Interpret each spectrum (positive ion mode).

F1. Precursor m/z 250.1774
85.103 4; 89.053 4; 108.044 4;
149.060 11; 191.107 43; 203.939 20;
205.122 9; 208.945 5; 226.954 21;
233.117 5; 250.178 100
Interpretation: Reads as inorganic or metal-containing ion. This scan alone may not settle the call. Observed at 6.1 min.

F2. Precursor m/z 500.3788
57.034 8 [C3H5O+]; 59.050 100 [C3H7O+]; 115.075 2;
117.091 37 [C6H13O2+]; 175.133 16 [C9H19O3+]; 233.175 5 [C12H25O4+];
464.282 4
Interpretation: Likely PPG (8), CC(O)COC(C)COC(C)COC(C)COC(C)COC(C)COC(C)COC(C)CO (C24H50O9, [M+NH4]+). Class: Organooxygen compounds. Observed at 6.1 min.
Ranked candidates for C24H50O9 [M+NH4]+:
- PPG (8), CC(O)COC(C)COC(C)COC(C)COC(C)COC(C)COC(C)COC(C)CO: 0.72
- CC(O)COC(C)COC(C)COC(C)COCC(C)OCC(C)OCC(C)OCC(C)O: 0.06
- something else: 0.22

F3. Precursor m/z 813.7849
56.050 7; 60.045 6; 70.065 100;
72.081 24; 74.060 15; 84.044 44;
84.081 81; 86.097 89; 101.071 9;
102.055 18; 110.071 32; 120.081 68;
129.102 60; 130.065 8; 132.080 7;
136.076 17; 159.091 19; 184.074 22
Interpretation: By mass alone: 159.091 C10H11N2+, 136.076 C8H10NO+, 130.065 C9H8N+, 129.102 C6H13N2O+, 120.081 C8H10N+, 110.071 C5H8N3+, 102.055 C4H8NO2+, 101.071 C4H9N2O+, 86.097 C5H12N+, 84.081 C5H10N+, 84.044 C4H6NO+, 74.060 C3H8NO+, 72.081 C4H10N+, 70.065 C4H8N+, 60.045 C2H6NO+, 56.050 C3H6N+. Possible markers: 159.091 (tryptophan immonium), 136.076 (tyrosine immonium), 120.081 (phenylalanine immonium). Observed at 6.1 min.

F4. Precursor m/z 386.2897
60.081 15 [C3H10N+]; 67.055 10 [C5H7+]; 81.070 12 [C6H9+];
83.086 17 [C6H11+]; 85.028 16 [C4H5O2+]; 90.977 2;
95.085 49 [C7H11+]; 97.101 4 [C7H13+]; 109.101 45 [C8H13+];
123.117 7 [C9H15+]; 144.102 3 [C7H14NO2+]; 165.164 12 [C12H21+];
183.174 20 [C12H23O+]; 232.928 2; 250.939 6;
327.216 3 [C18H31O5+]; 376.987 2; 386.290 100 [precursor]
Interpretation: C21H40NO5+; most likely C21H39NO5 as [M+H]+. No structure assigned. Observed at 6.3 min.

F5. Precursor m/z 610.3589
76.039 36 [C2H6NO2+]; 85.065 4; 109.101 5 [C8H13+];
135.116 6 [C10H15+]; 141.018 3; 149.132 5 [C11H17+];
158.081 3; 159.117 4 [C12H15+]; 167.087 3;
187.148 3; 189.164 3; 213.163 4 [C16H21+];
323.272 28 [C24H35+]; 324.277 4; 341.284 30 [C24H37O+];
416.316 100 [C26H42NO3+]; 417.319 12; 486.044 3
Interpretation: Tentatively CC(CCC(=O)NCC(=O)O)C1CCC2C3CCC4CC(OC5OC(C(=O)O)C(O)C(O)C5O)CCC4(C)C3CCC12C or a related isomer (C32H51NO10, [M+H]+). Class: Steroids and steroid derivatives. Observed at 6.4 min.
Ranked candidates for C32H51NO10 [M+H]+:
- CC(CCC(=O)NCC(=O)O)C1CCC2C3CCC4CC(OC5OC(C(=O)O)C(O)C(O)C5O)CCC4(C)C3CCC12C: 0.33
- CC(CCC(=O)NCC(=O)O)C1CCC2C3CCC4CC(OC(=O)C(O)C(O)C(O)C(O)C=O)CCC4(C)C3CCC12C (in silico): 0.04
- something else: 0.63

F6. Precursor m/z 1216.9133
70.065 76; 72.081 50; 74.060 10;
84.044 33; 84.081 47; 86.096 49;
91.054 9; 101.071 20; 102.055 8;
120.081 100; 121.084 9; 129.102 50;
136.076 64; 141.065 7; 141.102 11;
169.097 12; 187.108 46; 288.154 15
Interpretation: By mass alone: 169.097 C8H13N2O2+, 141.102 C7H13N2O+, 141.065 C6H9N2O2+, 136.076 C8H10NO+, 129.102 C6H13N2O+, 120.081 C8H10N+, 102.055 C4H8NO2+, 101.071 C4H9N2O+, 91.054 C7H7+, 86.096 C5H12N+, 84.081 C5H10N+, 84.044 C4H6NO+, 74.060 C3H8NO+, 72.081 C4H10N+, 70.065 C4H8N+. Possible markers: 136.076 (tyrosine immonium), 120.081 (phenylalanine immonium), 86.096 (leucine or isoleucine immonium). Observed at 6.5 min.

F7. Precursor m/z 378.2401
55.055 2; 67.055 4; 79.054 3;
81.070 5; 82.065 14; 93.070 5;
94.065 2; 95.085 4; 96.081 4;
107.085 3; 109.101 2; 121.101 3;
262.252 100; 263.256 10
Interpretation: The ion is C18H37NO5P+. Observed at 6.5 min.

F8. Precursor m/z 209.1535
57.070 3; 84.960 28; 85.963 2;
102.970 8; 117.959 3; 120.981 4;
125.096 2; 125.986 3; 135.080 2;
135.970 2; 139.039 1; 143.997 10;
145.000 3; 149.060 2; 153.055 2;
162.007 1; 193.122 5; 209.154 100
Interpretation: Tentative composition C13H21O2+. The call may need more than this one scan. Observed at 6.6 min.

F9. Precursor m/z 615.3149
109.916 3; 136.071 2; 146.057 9 [C7H9NNaO+];
184.073 3; 188.068 3; 190.084 3;
202.084 64 [C10H13NNaO2+]; 281.105 12 [C18H14N2Na+]; 299.116 3;
313.152 100; 314.155 8; 325.151 37;
326.156 7; 432.172 2; 490.232 3;
615.315 11 [precursor]
Interpretation: Likely Urobilinogen, CCC1=C(C)C(Cc2[nH]c(Cc3[nH]c(CC4NC(=O)C(C)=C4CC)c(C)c3CCC(=O)O)c(CCC(=O)O)c2C)NC1=O (C33H44N4O6, [M+Na]+). Class: Tetrapyrroles and derivatives. Observed at 6.6 min.
Ranked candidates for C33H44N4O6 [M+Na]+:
- Urobilinogen, CCC1=C(C)C(Cc2[nH]c(Cc3[nH]c(CC4NC(=O)C(C)=C4CC)c(C)c3CCC(=O)O)c(CCC(=O)O)c2C)NC1=O: 0.73
- CCC1=C(C)C(Cc2[nH]c(Cc3[nH]c(CC4NC(=O)C(CC)=C4C)c(C)c3CCC(=O)O)c(CCC(=O)O)c2C)NC1=O: 0.08
- something else: 0.19

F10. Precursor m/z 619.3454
148.073 13 [C7H11NNaO+]; 164.082 2; 184.075 2;
202.083 63 [C10H13NNaO2+]; 300.141 3; 315.167 100;
316.171 4; 327.168 23 [C17H24N2NaO3+]; 346.972 2;
355.309 2; 619.350 3 [precursor]
Interpretation: Likely Stercobilinogen, CCC1C(=O)NC(Cc2[nH]c(Cc3[nH]c(CC4NC(=O)C(C)C4CC)c(C)c3CCC(=O)O)c(CCC(=O)O)c2C)C1C (C33H48N4O6, [M+Na]+). Observed at 6.6 min.
Ranked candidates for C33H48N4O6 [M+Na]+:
- Stercobilinogen, CCC1C(=O)NC(Cc2[nH]c(Cc3[nH]c(CC4NC(=O)C(C)C4CC)c(C)c3CCC(=O)O)c(CCC(=O)O)c2C)C1C: 0.77
- something else: 0.23

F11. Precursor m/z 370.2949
60.081 11 [C3H10N+]; 85.028 100 [C4H5O2+]; 86.032 2;
121.101 2; 144.102 4; 191.179 2;
311.220 6 [C18H31O4+]; 370.295 46 [precursor]
Interpretation: C21H40NO4+; most likely C21H40NO4 as [M]+. No structure assigned. Class: Fatty Acyls. Observed at 6.6 min.

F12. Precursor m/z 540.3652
60.081 5 [C3H10N+]; 86.096 18 [C5H12N+]; 104.107 100 [C5H14NO+];
105.110 2; 125.000 6 [C2H6O4P+]; 184.073 99 [C5H15NO4P+];
185.077 3; 522.353 8 [C26H53NO7P+]; 540.366 27 [precursor]
Interpretation: C26H55NO8P+; most likely C26H54NO8P as [M+H]+. No structure assigned. Observed at 6.6 min.

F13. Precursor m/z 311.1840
55.055 4 [C4H7+]; 57.070 31 [C4H9+]; 122.923 4;
149.023 72 [C8H5O3+]; 153.054 6 [C8H9O3+]; 209.117 100 [C12H17O3+];
210.120 6; 237.112 75 [C13H17O4+]; 238.117 4;
255.123 15 [C13H19O5+]; 277.143 7 [C16H21O4+]; 288.928 6;
293.172 4
Interpretation: C17H27O5+; most likely C17H26O5 as [M+H]+. No structure assigned. Observed at 6.8 min.

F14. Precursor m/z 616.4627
57.034 7 [C3H5O+]; 59.050 100 [C3H7O+]; 82.110 2;
104.107 4; 115.075 3; 117.091 39 [C6H13O2+];
175.133 15 [C9H19O3+]; 184.073 3; 233.176 4
Interpretation: Likely PPG (10), CC(O)COC(C)COC(C)COC(C)COC(C)COC(C)COC(C)COC(C)COC(C)COC(C)CO (C30H62O11, [M+NH4]+). Observed at 6.8 min.
Ranked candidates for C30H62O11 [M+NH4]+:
- PPG (10), CC(O)COC(C)COC(C)COC(C)COC(C)COC(C)COC(C)COC(C)COC(C)COC(C)CO: 0.81
- CC(O)COC(C)COC(C)COC(C)COC(C)COCC(C)OCC(C)OCC(C)OCC(C)OCC(C)O: 0.06
- something else: 0.13

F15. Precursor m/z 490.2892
57.070 7 [C4H9+]; 58.941 4; 67.054 4;
71.086 7 [C5H11+]; 85.101 5 [C6H13+]; 86.096 39 [C5H12N+];
91.927 8; 95.086 7 [C7H11+]; 104.107 14 [C5H14NO+];
146.982 100 [C2H5NaO4P+]; 184.073 15; 211.127 4;
229.217 5 [C14H29O2+]; 285.241 61 [C17H33O3+]; 431.216 59 [C19H37NaO7P+];
490.291 34 [precursor]
Interpretation: A weak lead: LPC 14:0, C22H46NO7P, [M+Na]+. Observed at 6.8 min.

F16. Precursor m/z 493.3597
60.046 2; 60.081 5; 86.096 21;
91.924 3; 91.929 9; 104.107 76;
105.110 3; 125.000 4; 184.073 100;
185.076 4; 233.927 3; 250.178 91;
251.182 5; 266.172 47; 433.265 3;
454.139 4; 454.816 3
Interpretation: Formula candidates: C26H50N2NaO5+ (score 0.08, explains 69%). By mass alone: 104.107 C5H14NO+, 86.096 C5H12N+. Possible markers: 104.107 (choline). Observed at 6.9 min.

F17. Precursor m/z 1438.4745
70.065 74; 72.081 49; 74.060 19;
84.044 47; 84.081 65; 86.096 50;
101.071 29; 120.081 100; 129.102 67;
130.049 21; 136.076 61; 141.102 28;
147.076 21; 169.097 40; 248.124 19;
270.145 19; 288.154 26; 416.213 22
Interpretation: By mass alone: 169.097 C8H13N2O2+, 147.076 C5H11N2O3+, 141.102 C7H13N2O+, 136.076 C8H10NO+, 130.049 C5H8NO3+, 129.102 C6H13N2O+, 120.081 C8H10N+, 101.071 C4H9N2O+, 86.096 C5H12N+, 84.081 C5H10N+, 84.044 C4H6NO+, 74.060 C3H8NO+, 72.081 C4H10N+, 70.065 C4H8N+. Possible markers: 136.076 (tyrosine immonium), 120.081 (phenylalanine immonium), 86.096 (leucine or isoleucine immonium). Observed at 6.9 min.

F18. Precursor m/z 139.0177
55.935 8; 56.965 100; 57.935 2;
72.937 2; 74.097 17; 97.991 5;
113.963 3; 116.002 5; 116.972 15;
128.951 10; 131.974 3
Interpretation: Reads as inorganic or metal-containing ion. Observed at 6.9 min.

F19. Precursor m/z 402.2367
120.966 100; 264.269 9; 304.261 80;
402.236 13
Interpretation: The ion is C18H38NNaO5P+. Some main peaks are unassigned, so the spectrum may be mixed. Observed at 6.9 min.

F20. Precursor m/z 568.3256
58.066 8 [C3H8N+]; 59.073 18; 86.096 29 [C5H12N+];
104.107 73 [C5H14NO+]; 125.000 4; 184.073 100 [C5H15NO4P+];
301.000 19; 312.119 6; 432.235 4 [C17H39NO9P+];
466.202 14; 483.207 5; 522.225 8
Interpretation: A weak lead: PC 18:1;O2, C26H50NO10P, [M+H]+. Observed at 6.9 min.

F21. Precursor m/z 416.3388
60.081 5 [C3H10N+]; 76.040 14 [C2H6NO2+]; 85.028 100 [C4H5O2+];
145.049 6 [C6H9O4+]; 176.828 4; 216.114 4;
272.110 4; 280.825 4; 291.134 4;
305.745 4; 316.126 4; 330.189 4;
354.860 4; 357.278 8; 416.337 78 [precursor]
Interpretation: A weak lead: CAR 16:0;O, C23H45NO5, [M+H]+. Observed at 6.9 min.

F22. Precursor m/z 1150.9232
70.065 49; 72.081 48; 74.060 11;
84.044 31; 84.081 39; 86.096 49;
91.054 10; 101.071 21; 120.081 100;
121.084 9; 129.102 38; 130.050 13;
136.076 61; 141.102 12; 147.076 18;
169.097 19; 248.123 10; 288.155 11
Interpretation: By mass alone: 169.097 C8H13N2O2+, 147.076 C5H11N2O3+, 136.076 C8H10NO+, 130.050 C5H8NO3+, 129.102 C6H13N2O+, 120.081 C8H10N+, 101.071 C4H9N2O+, 91.054 C7H7+, 86.096 C5H12N+, 84.081 C5H10N+, 84.044 C4H6NO+, 74.060 C3H8NO+, 72.081 C4H10N+, 70.065 C4H8N+. Possible markers: 136.076 (tyrosine immonium), 120.081 (phenylalanine immonium), 86.096 (leucine or isoleucine immonium). Observed at 6.9 min.

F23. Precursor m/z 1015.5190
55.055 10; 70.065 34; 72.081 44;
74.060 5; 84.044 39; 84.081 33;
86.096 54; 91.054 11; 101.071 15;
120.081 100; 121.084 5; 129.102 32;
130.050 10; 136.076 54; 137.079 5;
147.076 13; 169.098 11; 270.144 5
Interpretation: By mass alone: 169.098 C8H13N2O2+, 147.076 C5H11N2O3+, 136.076 C8H10NO+, 130.050 C5H8NO3+, 129.102 C6H13N2O+, 120.081 C8H10N+, 101.071 C4H9N2O+, 91.054 C7H7+, 86.096 C5H12N+, 84.081 C5H10N+, 84.044 C4H6NO+, 74.060 C3H8NO+, 72.081 C4H10N+, 70.065 C4H8N+, 55.055 C4H7+. Possible markers: 136.076 (tyrosine immonium), 120.081 (phenylalanine immonium), 86.096 (leucine or isoleucine immonium). Observed at 7.0 min.

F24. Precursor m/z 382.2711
67.055 16 [C5H7+]; 69.070 17 [C5H9+]; 70.065 6 [C4H8N+];
81.070 17 [C6H9+]; 83.086 14 [C6H11+]; 93.070 4;
95.085 28 [C7H11+]; 97.101 14 [C7H13+]; 109.101 15 [C8H13+];
196.112 6; 197.119 5; 204.043 7;
265.271 30; 266.284 97; 267.288 5;
284.294 100 [C18H38NO+]; 285.299 5; 382.271 20 [precursor]
Interpretation: Likely the lipid SPBP 18:0;O2 (C18H40NO5P, [M+H]+). Observed at 7.0 min.

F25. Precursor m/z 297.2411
69.070 10 [C5H9+]; 81.070 10 [C6H9+]; 83.086 18 [C6H11+];
84.960 14; 93.070 17 [C7H9+]; 95.085 16 [C7H11+];
107.085 34 [C8H11+]; 109.101 16 [C8H13+]; 111.081 11 [C7H11O+];
121.101 28 [C9H13+]; 135.117 100 [C10H15+]; 149.133 12 [C11H17+];
176.938 16; 191.179 27 [C14H23+]; 204.933 15;
209.190 30 [C14H25O+]; 232.928 59; 250.938 58
Interpretation: Tentative composition C18H33O3+. Observed at 7.0 min.

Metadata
Source: Homo sapiens
Mass spectrometer: Q Exactive
Sample metadata: dose: dilution factor 1; extract: 80% ethanol; material: serum (NIST SRM 1950); method: Luna 1.6 um C18 Polar
Title: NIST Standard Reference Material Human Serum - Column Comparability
Tags: GNPS, NIST, Serum, Chromatography
